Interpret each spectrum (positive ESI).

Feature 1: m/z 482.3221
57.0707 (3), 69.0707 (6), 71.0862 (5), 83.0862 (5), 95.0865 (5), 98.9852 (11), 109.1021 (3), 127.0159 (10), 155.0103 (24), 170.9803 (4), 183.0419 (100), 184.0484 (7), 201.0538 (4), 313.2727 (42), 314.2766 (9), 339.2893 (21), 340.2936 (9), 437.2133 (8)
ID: Best ion formula, uncertain: C23H49NO7P+. tR 6.7 min.
Peaks: 69.0707 = C5H9+; 71.0862 = C5H11+; 83.0862 = C6H11+; 95.0865 = C7H11+; 98.9852 = H4O4P+; 127.0159 = C2H8O4P+; 155.0103 = C3H8O5P+; 183.0419 = C5H12O5P+; 313.2727 = C19H37O3+; 339.2893 = C21H39O3+
Candidates for C23H45O7P [M+NH4]+, with the chance of each: CCCCCCCCC=CCCCCCCCC(=O)OCC(O)COP(=O)(O)OCC, p=45%; CCCCCCCCC=CCCCCCCCC(=O)OCC(O)COP(=O)(OC)OC, p=4%; none of these, p=51%

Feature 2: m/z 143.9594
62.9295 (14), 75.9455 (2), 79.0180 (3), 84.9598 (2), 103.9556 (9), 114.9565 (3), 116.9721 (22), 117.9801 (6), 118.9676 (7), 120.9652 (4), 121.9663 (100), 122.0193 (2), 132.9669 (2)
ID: Reads as inorganic or metal-containing ion. tR 7.8 min.

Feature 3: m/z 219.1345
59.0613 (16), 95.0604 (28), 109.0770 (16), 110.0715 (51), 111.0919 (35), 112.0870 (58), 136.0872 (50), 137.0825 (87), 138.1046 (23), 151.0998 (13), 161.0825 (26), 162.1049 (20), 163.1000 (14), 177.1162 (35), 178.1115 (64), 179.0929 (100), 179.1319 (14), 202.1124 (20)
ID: Best ion formula, uncertain: C10H15N6+. This ion alone may not settle the call. tR 7.6 min.
Peaks: 59.0613 = C2H7N2+; 95.0604 = C5H7N2+; 109.0770 = C6H9N2+; 110.0715 = C5H8N3+; 111.0919 = C6H11N2+; 112.0870 = C5H10N3+; 136.0872 = C7H10N3+ (loss of C3H5N3); 137.0825 = C6H9N4+ (loss of C4H6N2); 161.0825 = C8H9N4+ (loss of C2H6N2)

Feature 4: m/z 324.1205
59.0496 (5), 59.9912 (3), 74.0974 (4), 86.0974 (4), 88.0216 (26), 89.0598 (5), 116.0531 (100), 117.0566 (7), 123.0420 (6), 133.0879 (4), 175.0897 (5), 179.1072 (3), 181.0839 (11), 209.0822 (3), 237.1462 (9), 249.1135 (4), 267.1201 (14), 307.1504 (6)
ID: Small ions: 89.0598 C4H9O2+, 59.0496 C3H7O+. No confident formula. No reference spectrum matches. tR 2.5 min.

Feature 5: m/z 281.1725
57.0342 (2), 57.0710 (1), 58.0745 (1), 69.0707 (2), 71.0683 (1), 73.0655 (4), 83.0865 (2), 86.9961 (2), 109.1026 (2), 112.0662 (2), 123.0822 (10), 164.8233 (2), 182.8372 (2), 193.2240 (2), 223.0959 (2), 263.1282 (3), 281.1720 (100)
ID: Small ions: 83.0865 C6H11+, 73.0655 C4H9O+, 69.0707 C5H9+, 57.0710 C4H9+, 57.0342 C3H5O+. No confident formula. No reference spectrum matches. tR 3.0 min.

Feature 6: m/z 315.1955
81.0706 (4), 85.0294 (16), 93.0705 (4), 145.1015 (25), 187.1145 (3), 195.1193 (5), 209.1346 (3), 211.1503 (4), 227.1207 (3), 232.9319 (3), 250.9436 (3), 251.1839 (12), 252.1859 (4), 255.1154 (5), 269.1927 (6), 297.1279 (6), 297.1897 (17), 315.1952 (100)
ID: Composition C20H27O3+; not identified further. This scan alone may not settle the call. tR 3.9 min.

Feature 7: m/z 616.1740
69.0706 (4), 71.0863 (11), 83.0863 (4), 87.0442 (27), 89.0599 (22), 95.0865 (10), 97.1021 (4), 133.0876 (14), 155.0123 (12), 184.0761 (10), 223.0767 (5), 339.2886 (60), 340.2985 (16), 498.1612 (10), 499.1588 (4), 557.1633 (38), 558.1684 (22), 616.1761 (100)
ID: Small ions: 97.1021 C7H13+, 95.0865 C7H11+, 89.0599 C4H9O2+, 87.0442 C4H7O2+, 83.0863 C6H11+, 71.0863 C5H11+, 69.0706 C5H9+. No confident formula. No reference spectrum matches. tR 5.3 min.

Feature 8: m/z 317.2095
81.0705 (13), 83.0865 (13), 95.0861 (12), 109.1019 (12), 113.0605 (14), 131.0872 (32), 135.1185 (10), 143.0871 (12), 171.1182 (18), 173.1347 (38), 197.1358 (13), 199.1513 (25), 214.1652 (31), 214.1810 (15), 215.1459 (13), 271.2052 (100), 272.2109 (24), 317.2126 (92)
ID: Best ion formula, uncertain: C20H29O3+. tR 4.6 min.

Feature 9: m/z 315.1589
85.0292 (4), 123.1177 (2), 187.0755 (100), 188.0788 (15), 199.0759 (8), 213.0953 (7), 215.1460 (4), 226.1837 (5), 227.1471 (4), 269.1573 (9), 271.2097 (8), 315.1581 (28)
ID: Tentatively CC(=O)c1ccc2c(c1)C(=O)CC1C(C)(C(=O)O)CCCC21C (C19H22O4, [M+H]+). tR 4.2 min.
Peaks: 187.0755 = C12H11O2+; 199.0759 = C13H11O2+; 315.1581 = precursor
Candidates for C19H22O4 [M+H]+, with the chance of each: CC(=O)c1ccc2c(c1)C(=O)CC1C(C)(C(=O)O)CCCC21C, p=52%; none of these, p=48%

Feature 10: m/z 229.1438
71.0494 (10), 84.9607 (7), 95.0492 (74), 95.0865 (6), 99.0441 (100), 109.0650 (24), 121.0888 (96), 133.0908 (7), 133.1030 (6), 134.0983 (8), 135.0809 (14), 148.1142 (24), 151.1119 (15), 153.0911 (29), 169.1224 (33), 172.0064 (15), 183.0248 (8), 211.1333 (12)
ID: Likely formula C12H20O4 ([M+H]+, ion C12H21O4+). tR 2.0 min.
Peaks: 71.0494 = C4H7O+; 95.0492 = C6H7O+; 95.0865 = C7H11+; 99.0441 = C5H7O2+; 109.0650 = C7H9O+; 135.0809 = C9H11O+ (loss of C3H10O3); 151.1119 = C10H15O+ (loss of C2H6O3); 153.0911 = C9H13O2+ (loss of C3H8O2); 169.1224 = C10H17O2+ (loss of C2H4O2); 211.1333 = C12H19O3+ (loss of H2O)

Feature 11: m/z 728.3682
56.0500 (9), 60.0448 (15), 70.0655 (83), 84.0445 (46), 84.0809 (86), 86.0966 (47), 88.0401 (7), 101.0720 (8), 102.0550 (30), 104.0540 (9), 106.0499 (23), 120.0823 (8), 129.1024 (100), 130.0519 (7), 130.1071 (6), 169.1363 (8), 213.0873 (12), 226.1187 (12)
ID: Small ions: 106.0499 C3H8NO3+, 102.0550 C4H8NO2+, 101.0720 C4H9N2O+, 88.0401 C3H6NO2+, 86.0966 C5H12N+, 84.0809 C5H10N+, 84.0445 C4H6NO+, 70.0655 C4H8N+, 60.0448 C2H6NO+, 56.0500 C3H6N+. No confident formula. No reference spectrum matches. tR 2.3 min.

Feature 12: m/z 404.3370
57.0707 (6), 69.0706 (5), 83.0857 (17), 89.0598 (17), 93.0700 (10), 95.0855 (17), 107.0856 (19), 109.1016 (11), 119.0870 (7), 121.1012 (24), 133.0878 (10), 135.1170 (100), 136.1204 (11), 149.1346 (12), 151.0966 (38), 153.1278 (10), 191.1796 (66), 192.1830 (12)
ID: Best ion formula, uncertain: C22H46NO5+. This scan alone may not settle the call. tR 4.9 min.
Peaks: 57.0707 = C4H9+; 69.0706 = C5H9+; 83.0857 = C6H11+; 93.0700 = C7H9+; 95.0855 = C7H11+; 107.0856 = C8H11+; 109.1016 = C8H13+; 121.1012 = C9H13+; 135.1170 = C10H15+; 151.0966 = C6H15O4+; 153.1278 = C10H17O+; 191.1796 = C14H23+

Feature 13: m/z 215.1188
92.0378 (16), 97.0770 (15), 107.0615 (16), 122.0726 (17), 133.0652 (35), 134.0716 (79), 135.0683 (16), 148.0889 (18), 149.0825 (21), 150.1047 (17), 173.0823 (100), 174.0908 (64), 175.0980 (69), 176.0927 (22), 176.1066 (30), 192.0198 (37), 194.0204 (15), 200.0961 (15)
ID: Small ions: 97.0770 C5H9N2+. No confident formula. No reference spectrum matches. tR 5.9 min.

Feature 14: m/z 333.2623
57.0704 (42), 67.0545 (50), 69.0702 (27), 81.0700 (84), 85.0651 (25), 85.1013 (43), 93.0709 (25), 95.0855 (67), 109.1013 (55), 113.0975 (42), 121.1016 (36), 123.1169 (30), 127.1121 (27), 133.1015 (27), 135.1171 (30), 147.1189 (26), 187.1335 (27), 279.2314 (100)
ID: Likely formula C18H36O5 ([M+H]+, ion C18H37O5+). Likely class: Fatty Acyls. tR 4.5 min.
Peaks: 57.0704 = C4H9+; 67.0545 = C5H7+; 69.0702 = C5H9+; 81.0700 = C6H9+; 85.0651 = C5H9O+; 85.1013 = C6H13+; 93.0709 = C7H9+; 95.0855 = C7H11+; 109.1013 = C8H13+; 121.1016 = C9H13+; 123.1169 = C9H15+; 127.1121 = C8H15O+; 133.1015 = C10H13+; 135.1171 = C10H15+; 187.1335 = C10H19O3+; 279.2314 = C18H31O2+ (loss of 3 H2O)
Candidates for C18H36O5 [M+H]+, with the chance of each: 9,11,12-trihydroxyoctadecanoic acid, CCCCCCC(O)C(O)CC(O)CCCCCCCC(=O)O, p=9%; 10,11,12-trihydroxyoctadecanoic acid, CCCCCCC(O)C(O)C(O)CCCCCCCCC(=O)O, p=6%; 9,10,12-trihydroxyoctadecanoic acid, CCCCCCC(O)CC(O)C(O)CCCCCCCC(=O)O, p=5%; none of these, p=80%

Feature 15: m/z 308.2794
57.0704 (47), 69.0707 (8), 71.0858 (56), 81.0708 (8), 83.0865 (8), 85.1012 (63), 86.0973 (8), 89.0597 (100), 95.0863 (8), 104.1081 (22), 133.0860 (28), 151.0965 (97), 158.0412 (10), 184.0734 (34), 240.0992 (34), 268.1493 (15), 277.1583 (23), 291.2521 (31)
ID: Losses from the precursor: NH3 to 291.2521. Small ions: 104.1081 C5H14NO+, 95.0863 C7H11+, 89.0597 C4H9O2+, 86.0973 C5H12N+, 85.1012 C6H13+, 83.0865 C6H11+, 81.0708 C6H9+, 71.0858 C5H11+, 69.0707 C5H9+, 57.0704 C4H9+. No confident formula. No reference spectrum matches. tR 5.2 min.

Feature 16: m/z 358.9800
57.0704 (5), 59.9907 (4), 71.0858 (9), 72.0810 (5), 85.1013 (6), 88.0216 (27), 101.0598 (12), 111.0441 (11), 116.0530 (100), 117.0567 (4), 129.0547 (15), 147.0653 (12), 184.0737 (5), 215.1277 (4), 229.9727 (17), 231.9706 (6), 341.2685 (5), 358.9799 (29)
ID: Probably not a sample metabolite as such: aluminium adduct ion, AlC15H8O7S+. tR 5.6 min.

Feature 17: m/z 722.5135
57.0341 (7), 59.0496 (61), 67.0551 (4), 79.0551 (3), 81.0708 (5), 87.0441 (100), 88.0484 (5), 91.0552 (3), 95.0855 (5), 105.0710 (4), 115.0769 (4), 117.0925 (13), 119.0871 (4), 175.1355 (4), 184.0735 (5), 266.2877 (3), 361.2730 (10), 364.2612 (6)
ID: Small ions: 87.0441 C4H7O2+, 59.0496 C3H7O+, 57.0341 C3H5O+. Ranked ion formulas (unconfirmed): C41H73NO7P+ (score 0.26, explains 83%); C48H68NO4+ (score 0.09, explains 80%). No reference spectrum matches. tR 6.2 min.

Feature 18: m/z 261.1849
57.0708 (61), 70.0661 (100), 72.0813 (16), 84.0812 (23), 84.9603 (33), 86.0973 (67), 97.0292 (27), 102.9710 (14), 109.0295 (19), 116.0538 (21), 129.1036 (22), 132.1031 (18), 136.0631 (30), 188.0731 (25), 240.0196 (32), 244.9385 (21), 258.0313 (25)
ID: Small ions: 109.0295 C6H5O2+, 97.0292 C5H5O2+, 86.0973 C5H12N+, 84.0812 C5H10N+, 72.0813 C4H10N+, 70.0661 C4H8N+, 57.0708 C4H9+. No confident formula. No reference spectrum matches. tR 1.5 min.

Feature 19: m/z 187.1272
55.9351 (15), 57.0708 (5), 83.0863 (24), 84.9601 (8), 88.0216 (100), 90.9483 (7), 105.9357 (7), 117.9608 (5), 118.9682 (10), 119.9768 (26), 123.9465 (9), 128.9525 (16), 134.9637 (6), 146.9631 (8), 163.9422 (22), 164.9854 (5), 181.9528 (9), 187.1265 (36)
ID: Best ion formula, uncertain: C9H19N2S+. This spectrum alone may not be enough to confirm it. tR 4.4 min.
Peaks: 57.0708 = C4H9+; 83.0863 = C6H11+; 88.0216 = C3H6NS+ (loss of C6H13N); 187.1265 = precursor
Candidates for C9H18N2S [M+H]+, with the chance of each: 3-cyclohexyl-1,1-dimethylthiourea, CN(C)C(=S)NC1CCCCC1, p=41%; none of these, p=59%

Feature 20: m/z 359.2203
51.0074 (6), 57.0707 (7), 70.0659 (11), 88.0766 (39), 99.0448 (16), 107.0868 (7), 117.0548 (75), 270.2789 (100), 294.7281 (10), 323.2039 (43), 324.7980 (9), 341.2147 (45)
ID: Small ions: 117.0548 C5H9O3+, 107.0868 C8H11+, 99.0448 C5H7O2+, 88.0766 C4H10NO+, 70.0659 C4H8N+, 57.0707 C4H9+. No confident formula. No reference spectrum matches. tR 4.5 min.

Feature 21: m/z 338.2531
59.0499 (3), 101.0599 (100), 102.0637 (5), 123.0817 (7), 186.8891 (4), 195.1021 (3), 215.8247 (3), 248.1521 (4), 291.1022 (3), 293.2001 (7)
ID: Best ion formula, uncertain: C16H36NO6+. tR 3.2 min.
Peaks: 101.0599 = C5H9O2+; 123.0817 = C8H11O+

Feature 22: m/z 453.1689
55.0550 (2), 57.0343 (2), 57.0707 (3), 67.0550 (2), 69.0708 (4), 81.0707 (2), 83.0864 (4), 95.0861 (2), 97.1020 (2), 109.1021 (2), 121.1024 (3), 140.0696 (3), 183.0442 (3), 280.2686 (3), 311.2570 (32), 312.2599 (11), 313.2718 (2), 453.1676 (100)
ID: Small ions: 121.1024 C9H13+, 97.1020 C7H13+, 95.0861 C7H11+, 83.0864 C6H11+, 81.0707 C6H9+, 69.0708 C5H9+, 67.0550 C5H7+, 57.0707 C4H9+, 57.0343 C3H5O+. No confident formula. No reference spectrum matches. tR 4.9 min.

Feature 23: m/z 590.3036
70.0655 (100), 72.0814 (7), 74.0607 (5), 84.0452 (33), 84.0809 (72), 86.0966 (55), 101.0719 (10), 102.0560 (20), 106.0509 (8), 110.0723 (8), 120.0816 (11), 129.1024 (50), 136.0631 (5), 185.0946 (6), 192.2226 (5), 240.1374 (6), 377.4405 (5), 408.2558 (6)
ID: Best ion formula, uncertain: C29H44N5O6S+. This spectrum alone may not be enough to confirm it. tR 1.9 min.
Peaks: 70.0655 = C4H8N+; 72.0814 = C4H10N+; 74.0607 = C3H8NO+; 84.0452 = C4H6NO+; 84.0809 = C5H10N+; 86.0966 = C5H12N+; 101.0719 = C4H9N2O+; 102.0560 = C4H8NO2+; 106.0509 = C3H8NO3+; 110.0723 = C5H8N3+; 120.0816 = C8H10N+; 129.1024 = C6H13N2O+

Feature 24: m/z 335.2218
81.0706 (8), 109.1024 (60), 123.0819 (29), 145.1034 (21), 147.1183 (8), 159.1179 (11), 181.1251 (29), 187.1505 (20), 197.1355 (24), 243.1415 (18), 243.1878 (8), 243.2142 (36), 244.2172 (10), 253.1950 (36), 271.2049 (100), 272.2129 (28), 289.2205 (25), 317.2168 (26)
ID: Losses from the precursor: CH2O2 + H2O to 271.2049. Ranked ion formulas (unconfirmed): C20H31O4+ (score 0.54, explains 43%). The first would be C20H30O4 as [M+H]+. Under C20H31O4+: fragments: 271.2049 C19H27O+, 253.1950 C19H25+, 159.1179 C12H15+, 109.1024 C8H13+, 81.0706 C6H9+. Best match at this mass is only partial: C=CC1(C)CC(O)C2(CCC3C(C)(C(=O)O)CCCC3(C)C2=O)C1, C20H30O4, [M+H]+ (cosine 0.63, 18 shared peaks). tR 4.2 min.

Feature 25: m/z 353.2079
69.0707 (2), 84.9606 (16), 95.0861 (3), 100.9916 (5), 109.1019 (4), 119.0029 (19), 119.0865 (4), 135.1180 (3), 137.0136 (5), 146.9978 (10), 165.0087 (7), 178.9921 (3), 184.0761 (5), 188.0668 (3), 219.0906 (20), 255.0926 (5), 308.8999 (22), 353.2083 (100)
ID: Best ion formula, uncertain: C18H34KO4+. This ion alone may not settle the call. tR 4.9 min.

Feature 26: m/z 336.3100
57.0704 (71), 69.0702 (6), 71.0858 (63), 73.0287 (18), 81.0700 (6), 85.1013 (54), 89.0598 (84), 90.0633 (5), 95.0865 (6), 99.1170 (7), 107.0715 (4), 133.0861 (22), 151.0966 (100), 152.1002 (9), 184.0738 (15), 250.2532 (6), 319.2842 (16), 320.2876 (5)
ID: [M+NH4]+ of C18H38O4; probably Triethylene Glycol Monododecyl Ether, CCCCCCCCCCCCOCCOCCOCCO or a near isomer. Likely class: Organooxygen compounds. tR 5.4 min.
Peaks: 57.0704 = C4H9+; 69.0702 = C5H9+; 71.0858 = C5H11+; 73.0287 = C3H5O2+; 81.0700 = C6H9+; 85.1013 = C6H13+; 95.0865 = C7H11+; 99.1170 = C7H15+; 107.0715 = C4H11O3+; 151.0966 = C6H15O4+; 250.2532 = C17H32N+ (loss of CH10O4); 319.2842 = C18H39O4+ (loss of NH3)
Candidates for C18H38O4 [M+NH4]+, with the chance of each: Triethylene Glycol Monododecyl Ether, CCCCCCCCCCCCOCCOCCOCCO, p=78%; 2-[2-[2-(10-methylundecoxy)ethoxy]ethoxy]ethanol, CC(C)CCCCCCCCCOCCOCCOCCO, p=3%; none of these, p=19%

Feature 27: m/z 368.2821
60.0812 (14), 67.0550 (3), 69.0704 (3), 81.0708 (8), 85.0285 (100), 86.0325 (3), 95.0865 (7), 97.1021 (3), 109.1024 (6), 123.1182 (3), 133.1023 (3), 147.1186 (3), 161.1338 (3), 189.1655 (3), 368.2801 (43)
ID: Best ion formula, uncertain: C21H38NO4+. This scan alone may not settle the call. tR 4.7 min.
Peaks: 60.0812 = C3H10N+; 81.0708 = C6H9+; 85.0285 = C4H5O2+; 95.0865 = C7H11+; 109.1024 = C8H13+; 368.2801 = precursor

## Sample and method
Species: Mus musculus
Mass spectrometer: Q-Exactive
Preparation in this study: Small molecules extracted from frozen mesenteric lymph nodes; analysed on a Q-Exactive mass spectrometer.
Run details: latitude and longitude as deposited: 32.84 N, 117.26 W; time: 4 weeks; treatment: room air control; medium: high-fat diet; material: mesenteric lymph node; genotype: LDLR knockout
Data set: Mouse Mesenteric Lymph Node Metabolites
Tags: Mouse, Lymph Node
MassIVE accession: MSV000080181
